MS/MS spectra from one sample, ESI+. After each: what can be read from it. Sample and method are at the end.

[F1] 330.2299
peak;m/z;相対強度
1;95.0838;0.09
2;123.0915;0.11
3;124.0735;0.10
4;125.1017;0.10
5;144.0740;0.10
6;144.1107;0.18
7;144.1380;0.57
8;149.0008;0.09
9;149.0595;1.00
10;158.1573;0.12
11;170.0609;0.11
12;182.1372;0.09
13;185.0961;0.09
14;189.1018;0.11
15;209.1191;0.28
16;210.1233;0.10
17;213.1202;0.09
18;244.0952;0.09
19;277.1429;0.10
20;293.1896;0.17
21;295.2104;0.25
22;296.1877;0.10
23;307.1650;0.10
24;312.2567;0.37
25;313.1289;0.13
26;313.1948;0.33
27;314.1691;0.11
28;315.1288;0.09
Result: Ion formula probably C17H32NO5+. The call may need more than this one scan. Elutes at 3.9 min.

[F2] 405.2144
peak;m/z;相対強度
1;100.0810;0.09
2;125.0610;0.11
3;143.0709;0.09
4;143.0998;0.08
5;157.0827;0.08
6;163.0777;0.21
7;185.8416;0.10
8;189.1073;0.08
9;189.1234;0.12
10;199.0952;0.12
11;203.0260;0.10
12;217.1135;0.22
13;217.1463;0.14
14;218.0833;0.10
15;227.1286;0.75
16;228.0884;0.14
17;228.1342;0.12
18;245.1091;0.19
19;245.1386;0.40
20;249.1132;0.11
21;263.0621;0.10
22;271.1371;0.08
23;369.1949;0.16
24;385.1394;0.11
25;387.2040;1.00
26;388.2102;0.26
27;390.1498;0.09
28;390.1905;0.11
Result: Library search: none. Candidate ion formulas, none certain: C17H33N4O5S+ 0.14. Precursor loses H2O to 387.2040, 2 H2O to 369.1949. Elutes at 3.9 min.

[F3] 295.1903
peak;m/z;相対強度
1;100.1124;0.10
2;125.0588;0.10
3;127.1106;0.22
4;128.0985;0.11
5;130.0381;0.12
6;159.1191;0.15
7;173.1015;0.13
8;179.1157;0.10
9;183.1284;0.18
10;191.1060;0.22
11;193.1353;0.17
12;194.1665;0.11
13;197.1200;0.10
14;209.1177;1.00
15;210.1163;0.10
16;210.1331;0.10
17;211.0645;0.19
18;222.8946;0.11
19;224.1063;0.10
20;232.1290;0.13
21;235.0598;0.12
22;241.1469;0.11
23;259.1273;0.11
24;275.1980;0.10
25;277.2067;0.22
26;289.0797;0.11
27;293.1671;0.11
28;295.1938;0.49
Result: Ion formula probably C17H27O4+. This scan alone may not settle the call. Elutes at 3.9 min.

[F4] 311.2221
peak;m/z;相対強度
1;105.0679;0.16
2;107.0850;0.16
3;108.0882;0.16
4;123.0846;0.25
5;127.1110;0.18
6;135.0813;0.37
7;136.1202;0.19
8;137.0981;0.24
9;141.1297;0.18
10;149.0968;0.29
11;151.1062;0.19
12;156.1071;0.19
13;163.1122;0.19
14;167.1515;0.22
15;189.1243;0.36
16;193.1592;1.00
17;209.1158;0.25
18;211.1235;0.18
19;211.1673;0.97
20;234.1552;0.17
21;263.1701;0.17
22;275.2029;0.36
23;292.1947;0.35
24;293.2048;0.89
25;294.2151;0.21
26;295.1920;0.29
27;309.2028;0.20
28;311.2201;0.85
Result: Ion formula probably C18H31O4+. This scan alone may not settle the call. Much of the strong signal is not assigned to this ion. Elutes at 3.8 min.

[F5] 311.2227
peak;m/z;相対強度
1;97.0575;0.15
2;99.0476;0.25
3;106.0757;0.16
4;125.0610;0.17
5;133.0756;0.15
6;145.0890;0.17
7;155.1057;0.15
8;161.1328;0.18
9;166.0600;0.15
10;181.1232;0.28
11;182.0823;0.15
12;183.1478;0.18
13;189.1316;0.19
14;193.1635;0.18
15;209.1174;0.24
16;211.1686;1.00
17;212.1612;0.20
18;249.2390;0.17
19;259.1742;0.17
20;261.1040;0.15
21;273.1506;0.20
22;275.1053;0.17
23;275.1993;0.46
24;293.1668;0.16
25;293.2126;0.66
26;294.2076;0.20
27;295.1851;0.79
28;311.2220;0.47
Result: Ion formula probably C18H31O4+. Much of the strong signal is not assigned to this ion. Elutes at 3.9 min.

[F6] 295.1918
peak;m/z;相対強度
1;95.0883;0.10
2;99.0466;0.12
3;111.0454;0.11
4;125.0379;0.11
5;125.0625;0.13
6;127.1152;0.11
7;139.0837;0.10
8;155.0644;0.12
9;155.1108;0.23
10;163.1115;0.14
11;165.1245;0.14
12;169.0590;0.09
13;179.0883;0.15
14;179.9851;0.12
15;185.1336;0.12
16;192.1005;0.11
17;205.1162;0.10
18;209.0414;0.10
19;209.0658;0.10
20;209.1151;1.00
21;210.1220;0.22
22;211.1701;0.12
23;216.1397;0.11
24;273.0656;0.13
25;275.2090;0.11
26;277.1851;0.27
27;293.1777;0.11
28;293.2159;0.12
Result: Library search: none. Candidate ion formulas, none certain: C17H27O4+ 0.29. Elutes at 3.9 min.

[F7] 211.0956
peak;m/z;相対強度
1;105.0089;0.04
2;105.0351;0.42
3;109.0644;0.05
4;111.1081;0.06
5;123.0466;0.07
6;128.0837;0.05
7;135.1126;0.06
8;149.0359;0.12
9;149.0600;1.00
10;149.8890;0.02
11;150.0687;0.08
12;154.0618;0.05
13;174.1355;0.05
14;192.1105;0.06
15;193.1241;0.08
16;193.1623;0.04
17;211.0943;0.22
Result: Likely 2-(2-Hydroxyethoxy)ethyl benzoate, O=C(OCCOCCO)c1ccccc1 (C11H14O4, [M+H]+). Class: Benzene and substituted derivatives. (p = 0.71). Elutes at 3.8 min.
Possible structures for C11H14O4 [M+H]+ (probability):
2-(2-Hydroxyethoxy)ethyl benzoate, O=C(OCCOCCO)c1ccccc1: 0.71
none of these: 0.29
Peak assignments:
211.0943: precursor
149.0600: C9H9O2+ (piece *CCOC(=O)c1ccccc1)
109.0644: C7H9O+ (C4H6O3 lost)
105.0351: C7H5O+ benzoyl

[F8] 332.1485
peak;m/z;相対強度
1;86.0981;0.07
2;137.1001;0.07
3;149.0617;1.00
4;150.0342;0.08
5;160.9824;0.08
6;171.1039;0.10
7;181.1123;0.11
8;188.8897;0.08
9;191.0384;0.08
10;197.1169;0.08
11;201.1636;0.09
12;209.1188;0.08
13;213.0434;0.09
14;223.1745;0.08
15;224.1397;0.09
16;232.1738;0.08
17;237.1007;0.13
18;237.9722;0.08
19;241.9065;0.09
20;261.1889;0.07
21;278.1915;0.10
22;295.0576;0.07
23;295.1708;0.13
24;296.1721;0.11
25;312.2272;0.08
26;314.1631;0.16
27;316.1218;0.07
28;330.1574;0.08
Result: Ion formula C18H22NO5+; adduct and structure open. This scan alone may not settle the call. Much of the strong signal is not assigned to this ion. Elutes at 3.8 min.

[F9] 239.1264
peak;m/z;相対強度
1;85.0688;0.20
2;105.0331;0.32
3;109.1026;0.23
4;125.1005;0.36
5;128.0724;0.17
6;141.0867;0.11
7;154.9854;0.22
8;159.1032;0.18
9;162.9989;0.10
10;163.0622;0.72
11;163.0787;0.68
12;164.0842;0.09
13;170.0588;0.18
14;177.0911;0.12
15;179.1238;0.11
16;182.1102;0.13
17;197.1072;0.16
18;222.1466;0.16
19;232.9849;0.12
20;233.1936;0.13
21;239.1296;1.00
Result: Ion formula C13H19O4+; adduct and structure open. This scan alone may not settle the call. Much of the strong signal is not assigned to this ion. Elutes at 3.9 min.

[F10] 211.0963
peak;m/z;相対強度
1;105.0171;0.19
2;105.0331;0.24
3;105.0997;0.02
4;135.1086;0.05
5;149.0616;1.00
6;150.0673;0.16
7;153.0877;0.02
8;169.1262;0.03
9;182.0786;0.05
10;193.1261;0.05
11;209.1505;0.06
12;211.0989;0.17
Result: Likely 2-(2-Hydroxyethoxy)ethyl benzoate, O=C(OCCOCCO)c1ccccc1 (C11H14O4, [M+H]+). Class: Benzene and substituted derivatives. (p = 0.73). Elutes at 3.9 min.
Possible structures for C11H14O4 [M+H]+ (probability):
2-(2-Hydroxyethoxy)ethyl benzoate, O=C(OCCOCCO)c1ccccc1: 0.73
none of these: 0.27
Peak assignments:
211.0989: precursor
149.0616: C9H9O2+ (piece *CCOC(=O)c1ccccc1)
105.0331: C7H5O+ benzoyl
105.0171: C3H5O4+ (C8H10 lost)

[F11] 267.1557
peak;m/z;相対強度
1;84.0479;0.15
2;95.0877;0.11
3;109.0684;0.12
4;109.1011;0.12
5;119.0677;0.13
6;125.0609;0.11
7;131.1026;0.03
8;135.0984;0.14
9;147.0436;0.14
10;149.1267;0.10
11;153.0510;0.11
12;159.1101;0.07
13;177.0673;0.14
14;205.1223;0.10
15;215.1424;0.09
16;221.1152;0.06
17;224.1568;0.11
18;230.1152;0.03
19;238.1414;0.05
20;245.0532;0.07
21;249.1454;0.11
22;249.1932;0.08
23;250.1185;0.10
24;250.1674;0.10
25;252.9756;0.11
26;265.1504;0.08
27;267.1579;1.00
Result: Ion formula probably C15H23O4+. This scan alone may not settle the call. Elutes at 4.0 min.

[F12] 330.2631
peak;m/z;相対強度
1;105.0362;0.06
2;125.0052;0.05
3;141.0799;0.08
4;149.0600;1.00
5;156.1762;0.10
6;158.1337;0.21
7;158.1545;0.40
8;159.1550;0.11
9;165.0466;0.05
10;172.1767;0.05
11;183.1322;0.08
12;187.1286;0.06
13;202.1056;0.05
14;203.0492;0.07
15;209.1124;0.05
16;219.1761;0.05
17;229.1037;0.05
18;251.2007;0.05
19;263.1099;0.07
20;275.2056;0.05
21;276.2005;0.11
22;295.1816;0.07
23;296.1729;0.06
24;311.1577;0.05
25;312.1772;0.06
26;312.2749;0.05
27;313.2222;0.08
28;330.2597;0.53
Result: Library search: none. Candidate ion formulas, none certain: C18H36NO4+ 0.51. Top candidate: [M+H]+ of C18H35NO4. If C18H36NO4+: peaks explained: 251.2007 C16H27O2+, 219.1761 C15H23O+, 202.1056 C9H16NO4+, 158.1545 C9H20NO+, 156.1762 C10H22N+, 149.0600 C9H9O2+. Elutes at 4.0 min.

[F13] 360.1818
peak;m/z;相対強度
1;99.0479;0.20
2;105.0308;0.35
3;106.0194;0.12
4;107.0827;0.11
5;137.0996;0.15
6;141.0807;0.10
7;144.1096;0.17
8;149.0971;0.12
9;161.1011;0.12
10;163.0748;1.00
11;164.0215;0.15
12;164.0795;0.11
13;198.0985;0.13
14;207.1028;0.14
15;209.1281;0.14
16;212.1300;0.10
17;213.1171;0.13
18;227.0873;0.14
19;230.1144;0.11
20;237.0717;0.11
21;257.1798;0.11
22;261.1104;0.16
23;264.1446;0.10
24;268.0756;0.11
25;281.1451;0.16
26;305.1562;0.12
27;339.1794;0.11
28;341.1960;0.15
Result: Ion formula probably C20H26NO5+. This scan alone may not settle the call. Much of the strong signal is not assigned to this ion. Elutes at 3.9 min.

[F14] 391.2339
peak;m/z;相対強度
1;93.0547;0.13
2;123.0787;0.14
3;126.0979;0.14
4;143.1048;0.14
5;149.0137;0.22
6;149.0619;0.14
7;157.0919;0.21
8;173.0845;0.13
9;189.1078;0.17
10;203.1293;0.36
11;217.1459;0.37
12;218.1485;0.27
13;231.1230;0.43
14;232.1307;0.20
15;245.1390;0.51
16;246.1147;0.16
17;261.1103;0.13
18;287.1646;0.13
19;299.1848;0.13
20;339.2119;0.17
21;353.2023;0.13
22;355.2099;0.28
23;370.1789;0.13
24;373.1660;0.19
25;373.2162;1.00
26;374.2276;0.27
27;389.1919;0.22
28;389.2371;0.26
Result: Ion formula C19H35O8+; adduct and structure open. This scan alone may not settle the call. Elutes at 3.9 min.

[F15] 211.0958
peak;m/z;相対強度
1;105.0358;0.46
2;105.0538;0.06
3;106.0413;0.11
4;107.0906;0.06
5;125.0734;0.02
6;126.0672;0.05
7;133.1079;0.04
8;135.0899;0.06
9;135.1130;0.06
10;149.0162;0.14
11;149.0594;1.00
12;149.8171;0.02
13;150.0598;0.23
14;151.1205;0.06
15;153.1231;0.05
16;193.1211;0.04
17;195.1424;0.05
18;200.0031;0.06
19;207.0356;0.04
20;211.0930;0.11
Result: Likely 2-(2-Hydroxyethoxy)ethyl benzoate, O=C(OCCOCCO)c1ccccc1 (C11H14O4, [M+H]+). Class: Benzene and substituted derivatives. This scan alone may not settle the call. (p = 0.74). Elutes at 3.9 min.
Possible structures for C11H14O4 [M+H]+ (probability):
2-(2-Hydroxyethoxy)ethyl benzoate, O=C(OCCOCCO)c1ccccc1: 0.74
none of these: 0.26
Peak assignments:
149.0594: C9H9O2+ (piece *CCOC(=O)c1ccccc1)
105.0538: C4H9O3+ (piece *OCCOCCO)

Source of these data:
Source: Homo sapiens
Instrument: maXis
Extract: 80% methanol
Method: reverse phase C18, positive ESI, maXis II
Material: skin swab
Treatment: decomposition of donor body outdoors
Clinical group: deceased
Project: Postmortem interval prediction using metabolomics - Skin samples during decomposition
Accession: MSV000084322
